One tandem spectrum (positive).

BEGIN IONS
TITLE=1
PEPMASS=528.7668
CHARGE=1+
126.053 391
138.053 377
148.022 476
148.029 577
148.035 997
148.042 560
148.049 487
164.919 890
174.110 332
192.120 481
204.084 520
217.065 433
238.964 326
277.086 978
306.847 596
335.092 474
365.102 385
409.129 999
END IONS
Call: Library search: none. Formula: undetermined. Fragments with one fitting formula: 174.110 C8H16NO3+, 148.049 C7H6N3O+. tR 39 s.

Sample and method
Listed for the study as a whole: Synechococcus, environmental samples
MS platform: Orbitrap Fusion
Preparation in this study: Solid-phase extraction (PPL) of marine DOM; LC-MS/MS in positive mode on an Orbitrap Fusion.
Method: positive mode MS2, Orbitrap Fusion
Material: algal extract diluted in marine DOM
Study: DOM Interlab-LCMS 2021 - lab20
MassIVE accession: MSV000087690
